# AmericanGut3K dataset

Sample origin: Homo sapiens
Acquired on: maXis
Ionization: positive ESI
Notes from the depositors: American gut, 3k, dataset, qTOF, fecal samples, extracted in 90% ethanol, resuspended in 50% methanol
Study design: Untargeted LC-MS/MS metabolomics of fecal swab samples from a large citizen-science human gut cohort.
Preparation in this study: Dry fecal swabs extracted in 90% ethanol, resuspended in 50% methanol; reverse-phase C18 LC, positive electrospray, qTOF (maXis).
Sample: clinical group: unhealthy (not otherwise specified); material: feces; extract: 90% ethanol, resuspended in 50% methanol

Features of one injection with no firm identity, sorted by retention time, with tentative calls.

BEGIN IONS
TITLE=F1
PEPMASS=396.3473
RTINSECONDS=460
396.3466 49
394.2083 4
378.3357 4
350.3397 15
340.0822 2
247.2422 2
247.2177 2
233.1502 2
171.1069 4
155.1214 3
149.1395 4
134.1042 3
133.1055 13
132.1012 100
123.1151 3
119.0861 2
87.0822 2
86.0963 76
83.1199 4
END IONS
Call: C24H46NO3+; most likely C24H45NO3 as [M+H]+. No structure assigned. (p = 0.97).
Assigned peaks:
  86.0963 C5H12N+
  132.1012 C6H14NO2+
  350.3397 C23H44NO+ (loss of CH2O2)
  378.3357 C24H44NO2+ (loss of H2O)
  396.3466 C24H46NO3+ precursor

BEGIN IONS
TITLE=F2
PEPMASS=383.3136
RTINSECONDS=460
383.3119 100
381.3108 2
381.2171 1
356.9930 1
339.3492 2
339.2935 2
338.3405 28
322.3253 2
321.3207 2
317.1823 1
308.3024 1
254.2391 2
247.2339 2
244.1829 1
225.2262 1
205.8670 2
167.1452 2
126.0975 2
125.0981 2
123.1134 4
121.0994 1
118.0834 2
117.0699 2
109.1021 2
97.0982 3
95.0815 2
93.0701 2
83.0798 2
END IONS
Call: Composition C21H44NaO4+; not identified further. Another ion of the same compound would help confirm this.

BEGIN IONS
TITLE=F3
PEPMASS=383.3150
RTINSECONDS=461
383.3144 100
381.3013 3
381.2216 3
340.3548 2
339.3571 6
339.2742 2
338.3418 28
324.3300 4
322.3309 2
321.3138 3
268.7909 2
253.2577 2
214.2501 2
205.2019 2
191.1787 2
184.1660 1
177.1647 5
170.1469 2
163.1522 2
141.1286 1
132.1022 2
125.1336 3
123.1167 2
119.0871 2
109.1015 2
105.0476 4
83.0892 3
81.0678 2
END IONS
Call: Tentative composition C21H44NaO4+. Another ion of the same compound would help confirm this.

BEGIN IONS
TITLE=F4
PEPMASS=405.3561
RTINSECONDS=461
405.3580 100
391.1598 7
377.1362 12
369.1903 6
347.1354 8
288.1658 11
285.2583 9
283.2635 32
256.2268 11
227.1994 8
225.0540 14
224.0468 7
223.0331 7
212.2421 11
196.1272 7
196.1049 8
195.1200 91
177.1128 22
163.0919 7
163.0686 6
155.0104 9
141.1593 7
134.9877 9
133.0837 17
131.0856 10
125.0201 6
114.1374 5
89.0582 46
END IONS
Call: Tentative composition C23H49O5+. This scan alone may not settle the call. Some main peaks are unassigned, so the spectrum may be mixed.

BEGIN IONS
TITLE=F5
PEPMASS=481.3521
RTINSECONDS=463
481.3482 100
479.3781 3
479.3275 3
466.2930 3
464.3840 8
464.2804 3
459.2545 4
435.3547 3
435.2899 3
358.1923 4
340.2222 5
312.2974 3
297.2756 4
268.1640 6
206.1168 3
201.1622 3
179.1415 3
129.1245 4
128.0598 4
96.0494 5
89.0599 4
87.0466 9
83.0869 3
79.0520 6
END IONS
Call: Tentative composition C26H50NaO6+. Another ion of the same compound would help confirm this.

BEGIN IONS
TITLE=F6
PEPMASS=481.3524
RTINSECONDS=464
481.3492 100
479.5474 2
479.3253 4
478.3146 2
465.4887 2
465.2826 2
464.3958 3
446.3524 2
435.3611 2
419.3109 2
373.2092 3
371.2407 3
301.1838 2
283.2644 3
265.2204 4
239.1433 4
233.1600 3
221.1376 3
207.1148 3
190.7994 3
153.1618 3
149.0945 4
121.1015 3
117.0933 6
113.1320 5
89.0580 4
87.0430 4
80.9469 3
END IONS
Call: Tentative composition C26H50NaO6+. Another ion of the same compound would help confirm this.

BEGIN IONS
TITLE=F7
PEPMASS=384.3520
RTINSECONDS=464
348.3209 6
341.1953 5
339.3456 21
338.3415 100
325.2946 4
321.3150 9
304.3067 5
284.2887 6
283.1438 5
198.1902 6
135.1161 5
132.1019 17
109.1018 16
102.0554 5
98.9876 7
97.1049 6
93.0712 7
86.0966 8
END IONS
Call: By mass alone: 109.1018 C8H13+, 86.0966 C5H12N+.

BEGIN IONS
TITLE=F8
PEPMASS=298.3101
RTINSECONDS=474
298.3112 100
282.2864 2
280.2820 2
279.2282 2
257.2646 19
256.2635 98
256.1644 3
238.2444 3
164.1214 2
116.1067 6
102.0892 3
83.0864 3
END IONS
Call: Tentatively N-ethylheptadecanamide, CCCCCCCCCCCCCCCCC(=O)NCC or a related isomer (C19H39NO, [M+H]+). Class: Fatty Acyls. This scan alone may not settle the call. (p = 0.50).
Assigned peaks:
  116.1067 C6H14NO+
  256.2635 C16H34NO+ (loss of C3H6)
  298.3112 C19H40NO+ precursor

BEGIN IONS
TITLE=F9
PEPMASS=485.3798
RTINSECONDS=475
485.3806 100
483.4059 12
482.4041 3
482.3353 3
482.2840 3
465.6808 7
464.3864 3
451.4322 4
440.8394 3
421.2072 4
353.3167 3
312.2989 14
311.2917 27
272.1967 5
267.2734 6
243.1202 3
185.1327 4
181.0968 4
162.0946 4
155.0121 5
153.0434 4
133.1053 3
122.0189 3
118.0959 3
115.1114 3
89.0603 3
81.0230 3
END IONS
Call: Tentative composition C26H54NaO6+. Another ion of the same compound would help confirm this.

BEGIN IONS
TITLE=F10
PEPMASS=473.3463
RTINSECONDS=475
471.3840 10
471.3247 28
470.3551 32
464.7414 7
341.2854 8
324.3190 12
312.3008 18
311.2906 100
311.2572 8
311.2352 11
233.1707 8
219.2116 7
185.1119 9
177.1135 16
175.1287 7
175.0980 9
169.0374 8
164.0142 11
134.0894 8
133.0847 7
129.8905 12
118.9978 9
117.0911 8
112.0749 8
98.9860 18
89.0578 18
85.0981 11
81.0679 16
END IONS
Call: Tentative composition C26H49O7+. This scan alone may not settle the call. Some main peaks are unassigned, so the spectrum may be mixed.

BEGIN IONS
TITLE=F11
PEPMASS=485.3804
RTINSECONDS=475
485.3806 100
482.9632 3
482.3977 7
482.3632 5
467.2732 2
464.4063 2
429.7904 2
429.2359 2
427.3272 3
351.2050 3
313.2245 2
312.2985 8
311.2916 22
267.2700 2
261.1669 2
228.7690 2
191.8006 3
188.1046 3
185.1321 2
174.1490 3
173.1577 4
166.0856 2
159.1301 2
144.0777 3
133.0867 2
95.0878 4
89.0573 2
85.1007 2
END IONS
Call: Tentative composition C28H53O6+. This scan alone may not settle the call.

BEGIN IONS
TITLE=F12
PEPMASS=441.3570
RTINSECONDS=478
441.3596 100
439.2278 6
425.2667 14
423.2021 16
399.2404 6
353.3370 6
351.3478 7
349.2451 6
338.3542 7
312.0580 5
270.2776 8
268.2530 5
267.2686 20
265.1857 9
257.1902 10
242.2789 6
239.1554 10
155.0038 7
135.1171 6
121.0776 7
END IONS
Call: Tentative composition C26H49O5+. This scan alone may not settle the call.

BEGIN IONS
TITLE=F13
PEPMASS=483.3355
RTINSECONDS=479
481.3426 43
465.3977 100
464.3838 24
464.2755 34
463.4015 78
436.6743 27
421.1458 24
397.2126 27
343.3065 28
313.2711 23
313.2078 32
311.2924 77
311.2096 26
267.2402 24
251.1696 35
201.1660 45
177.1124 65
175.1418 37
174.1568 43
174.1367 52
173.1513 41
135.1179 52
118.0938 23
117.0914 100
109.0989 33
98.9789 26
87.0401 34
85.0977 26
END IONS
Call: By mass alone: 117.0914 C6H13O2+.

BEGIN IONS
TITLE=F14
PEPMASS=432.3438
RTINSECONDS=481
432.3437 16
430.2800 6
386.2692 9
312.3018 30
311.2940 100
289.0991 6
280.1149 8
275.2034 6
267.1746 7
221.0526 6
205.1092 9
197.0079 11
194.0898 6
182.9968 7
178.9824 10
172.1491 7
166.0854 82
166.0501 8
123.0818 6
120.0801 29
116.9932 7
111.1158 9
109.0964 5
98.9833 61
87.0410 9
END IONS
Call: Composition C27H46NO3+; not identified further. This scan alone may not settle the call. (p = 0.94).
Assigned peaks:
  111.1158 C8H15+
  120.0801 C8H10N+
  166.0501 C8H8NO3+
  166.0854 C9H12NO2+
  311.2940 C20H39O2+
  432.3437 C27H46NO3+ precursor

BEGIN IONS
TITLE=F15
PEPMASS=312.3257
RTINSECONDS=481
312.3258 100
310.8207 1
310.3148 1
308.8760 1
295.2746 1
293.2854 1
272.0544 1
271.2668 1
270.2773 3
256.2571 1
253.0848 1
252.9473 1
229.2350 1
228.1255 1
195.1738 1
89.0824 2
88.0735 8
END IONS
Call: Tentative composition C20H42NO+.

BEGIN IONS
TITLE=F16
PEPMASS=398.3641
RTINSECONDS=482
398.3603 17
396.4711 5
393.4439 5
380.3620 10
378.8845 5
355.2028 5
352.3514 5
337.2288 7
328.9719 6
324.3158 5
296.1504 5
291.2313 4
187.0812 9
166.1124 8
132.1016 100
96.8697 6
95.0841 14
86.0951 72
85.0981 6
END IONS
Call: Tentatively 4-methyl-2-(octadecanoylamino)pentanoic acid, CCCCCCCCCCCCCCCCCC(=O)NC(CC(C)C)C(=O)O or a related isomer (C24H47NO3, [M+H]+). This scan alone may not settle the call. (p = 0.52).
Ranked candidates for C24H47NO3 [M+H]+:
  4-methyl-2-(octadecanoylamino)pentanoic acid, CCCCCCCCCCCCCCCCCC(=O)NC(CC(C)C)C(=O)O, p=31%
  2-(octadecanoylamino)hexanoic acid, CCCCCCCCCCCCCCCCCC(=O)NC(CCCC)C(=O)O, p=12%
  3-methyl-2-(octadecanoylamino)pentanoic acid, CCCCCCCCCCCCCCCCCC(=O)NC(C(=O)O)C(C)CC, p=4%
  something else, p=53%
Assigned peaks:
  132.1016 C6H14NO2+
  398.3603 C24H48NO3+ precursor

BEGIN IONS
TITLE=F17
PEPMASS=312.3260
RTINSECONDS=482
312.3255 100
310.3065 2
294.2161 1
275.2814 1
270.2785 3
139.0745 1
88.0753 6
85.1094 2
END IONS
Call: C20H42NO+; most likely C20H41NO as [M+H]+. No structure assigned. This scan alone may not settle the call. (p = 0.92).
Ranked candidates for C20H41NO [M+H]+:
  N-hexadecylbutanamide, CCCCCCCCCCCCCCCCNC(=O)CCC, p=14%
  N-hexadecyl-2-methylpropanamide, CCCCCCCCCCCCCCCCNC(=O)C(C)C, p=5%
  4-hexadecylmorpholine, CCCCCCCCCCCCCCCCN1CCOCC1, p=4%
  something else, p=77%
Assigned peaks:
  88.0753 C4H10NO+
  270.2785 C17H36NO+ (loss of C3H6)
  312.3255 C20H42NO+ precursor

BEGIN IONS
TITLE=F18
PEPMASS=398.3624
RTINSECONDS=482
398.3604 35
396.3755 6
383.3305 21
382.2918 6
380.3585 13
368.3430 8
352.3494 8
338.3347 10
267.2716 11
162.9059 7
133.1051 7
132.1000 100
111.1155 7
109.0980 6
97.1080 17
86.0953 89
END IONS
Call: Composition C24H48NO3+; not identified further. This scan alone may not settle the call. Some main peaks are unassigned, so the spectrum may be mixed.

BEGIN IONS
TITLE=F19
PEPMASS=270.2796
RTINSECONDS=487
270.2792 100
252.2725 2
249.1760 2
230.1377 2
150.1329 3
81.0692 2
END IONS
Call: Tentative composition C17H36NO+.
